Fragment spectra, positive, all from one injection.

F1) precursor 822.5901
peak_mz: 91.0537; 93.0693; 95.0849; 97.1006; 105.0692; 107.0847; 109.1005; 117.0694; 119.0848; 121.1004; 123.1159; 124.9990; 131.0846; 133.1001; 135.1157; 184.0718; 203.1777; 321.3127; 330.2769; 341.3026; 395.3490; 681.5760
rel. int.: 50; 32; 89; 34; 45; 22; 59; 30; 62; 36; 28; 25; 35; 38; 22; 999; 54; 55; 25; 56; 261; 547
Best ion formula, uncertain: C47H85NO8P+. Estimated probability 0.80. RT 3570 s.
Assigned peaks: m/z 681.5760 C45H77O4+; m/z 395.3490 C25H47O3+; m/z 341.3026 C21H41O3+; m/z 321.3127 C22H41O+; m/z 203.1777 C15H23+; m/z 184.0718 C5H15NO4P+; m/z 119.0848 C9H11+; m/z 109.1005 C8H13+; m/z 105.0692 C8H9+; m/z 95.0849 C7H11+; m/z 91.0537 C7H7+

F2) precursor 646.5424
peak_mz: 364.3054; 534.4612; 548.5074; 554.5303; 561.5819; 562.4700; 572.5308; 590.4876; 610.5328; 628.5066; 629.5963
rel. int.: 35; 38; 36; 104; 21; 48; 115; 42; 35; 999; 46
Best ion formula, uncertain: C41H73O5+. What was isolated is the M+1 isotope of that ion. RT 3573 s.

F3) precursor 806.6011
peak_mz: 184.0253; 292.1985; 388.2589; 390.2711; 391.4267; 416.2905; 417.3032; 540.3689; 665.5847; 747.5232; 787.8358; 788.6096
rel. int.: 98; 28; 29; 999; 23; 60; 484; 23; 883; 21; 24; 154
Best ion formula, uncertain: C47H85NO7P+. This scan alone may not settle the call. RT 3575 s.

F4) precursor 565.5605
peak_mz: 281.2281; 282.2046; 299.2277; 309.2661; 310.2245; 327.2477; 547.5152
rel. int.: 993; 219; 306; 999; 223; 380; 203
Composition C36H73N2O2+; not identified further. This scan alone may not settle the call. RT 3576 s.

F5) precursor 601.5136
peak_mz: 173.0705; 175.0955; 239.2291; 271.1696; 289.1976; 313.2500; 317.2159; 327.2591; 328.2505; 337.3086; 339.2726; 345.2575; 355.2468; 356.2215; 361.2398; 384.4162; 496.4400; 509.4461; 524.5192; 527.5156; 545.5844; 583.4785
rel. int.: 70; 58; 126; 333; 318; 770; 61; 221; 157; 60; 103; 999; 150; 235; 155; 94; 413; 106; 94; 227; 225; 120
Composition C39H69O4+; not identified further. This scan alone may not settle the call. Some main peaks are unassigned, so the spectrum may be mixed. RT 3578 s.

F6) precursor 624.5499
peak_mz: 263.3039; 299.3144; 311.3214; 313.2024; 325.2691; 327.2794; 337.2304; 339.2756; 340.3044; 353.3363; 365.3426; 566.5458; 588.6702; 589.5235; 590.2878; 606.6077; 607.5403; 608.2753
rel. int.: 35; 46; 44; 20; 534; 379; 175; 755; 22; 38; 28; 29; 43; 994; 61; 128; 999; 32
Composition C38H74NO5+; not identified further. RT 3581 s.

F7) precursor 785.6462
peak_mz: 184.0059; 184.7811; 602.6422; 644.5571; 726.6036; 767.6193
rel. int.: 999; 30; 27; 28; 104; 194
Probably SM 40:2;O2, C45H89N2O6P, as [M+H]+. Estimated probability 0.72. RT 3584 s.

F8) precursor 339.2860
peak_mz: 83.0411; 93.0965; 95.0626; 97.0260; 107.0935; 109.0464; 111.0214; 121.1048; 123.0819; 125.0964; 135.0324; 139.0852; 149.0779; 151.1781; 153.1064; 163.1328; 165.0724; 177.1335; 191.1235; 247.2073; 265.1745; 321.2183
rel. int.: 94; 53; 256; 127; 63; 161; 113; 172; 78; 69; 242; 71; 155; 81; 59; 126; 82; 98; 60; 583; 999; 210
Composition C21H39O3+; not identified further. This scan alone may not settle the call. Some main peaks are unassigned, so the spectrum may be mixed. RT 3588 s.

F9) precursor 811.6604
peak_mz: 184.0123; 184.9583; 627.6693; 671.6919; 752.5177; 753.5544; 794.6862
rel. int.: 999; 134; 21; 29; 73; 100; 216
Tentatively the lipid SM 42:3;O2 (C47H91N2O6P, [M+H]+). Another ion of the same compound would help confirm this. Estimated probability 0.65. RT 3589 s.

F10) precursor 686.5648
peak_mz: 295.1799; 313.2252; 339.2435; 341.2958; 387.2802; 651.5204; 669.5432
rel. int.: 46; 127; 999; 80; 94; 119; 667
Composition C43H76NO5+; not identified further. This scan alone may not settle the call. RT 3592 s.

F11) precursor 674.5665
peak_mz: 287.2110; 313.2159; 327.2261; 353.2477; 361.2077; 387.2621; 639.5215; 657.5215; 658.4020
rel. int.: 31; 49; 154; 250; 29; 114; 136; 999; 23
Best ion formula, uncertain: C42H76NO5+. Some main peaks are unassigned, so the spectrum may be mixed. RT 3595 s.

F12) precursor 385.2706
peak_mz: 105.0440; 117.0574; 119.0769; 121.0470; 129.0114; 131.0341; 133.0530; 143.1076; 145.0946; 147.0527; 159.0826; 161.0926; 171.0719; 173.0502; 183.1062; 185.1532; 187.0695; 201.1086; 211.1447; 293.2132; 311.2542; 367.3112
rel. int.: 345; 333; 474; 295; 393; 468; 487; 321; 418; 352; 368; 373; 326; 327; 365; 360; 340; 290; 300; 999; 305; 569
Best ion formula, uncertain: C25H37O3+. Some main peaks are unassigned, so the spectrum may be mixed. RT 3596 s.

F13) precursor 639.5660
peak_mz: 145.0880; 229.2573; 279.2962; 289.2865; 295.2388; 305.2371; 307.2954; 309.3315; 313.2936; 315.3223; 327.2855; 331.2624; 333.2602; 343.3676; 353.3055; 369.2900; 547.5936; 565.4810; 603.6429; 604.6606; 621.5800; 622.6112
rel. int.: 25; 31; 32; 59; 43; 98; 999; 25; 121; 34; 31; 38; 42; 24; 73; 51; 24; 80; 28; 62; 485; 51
Best ion formula, uncertain: C43H75O3+. This scan alone may not settle the call. Some main peaks are unassigned, so the spectrum may be mixed. RT 3601 s.

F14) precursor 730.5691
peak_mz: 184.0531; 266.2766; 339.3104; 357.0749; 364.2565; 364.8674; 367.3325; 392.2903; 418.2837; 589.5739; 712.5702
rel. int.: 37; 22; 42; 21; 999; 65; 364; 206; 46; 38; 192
Best ion formula, uncertain: C41H81NO7P+. This scan alone may not settle the call. Some main peaks are unassigned, so the spectrum may be mixed. RT 3604 s.

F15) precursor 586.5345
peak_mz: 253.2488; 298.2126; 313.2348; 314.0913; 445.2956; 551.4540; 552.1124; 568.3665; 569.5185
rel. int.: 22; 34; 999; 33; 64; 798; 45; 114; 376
Best ion formula, uncertain: C35H72NO5+. RT 3606 s.

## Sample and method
Sample origin: Mus musculus
Preparation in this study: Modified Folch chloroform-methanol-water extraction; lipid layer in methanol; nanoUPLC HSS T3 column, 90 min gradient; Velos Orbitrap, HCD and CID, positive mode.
Material: lung
Method: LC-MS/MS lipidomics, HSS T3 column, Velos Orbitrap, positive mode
Strain: C57BL/6J
Project: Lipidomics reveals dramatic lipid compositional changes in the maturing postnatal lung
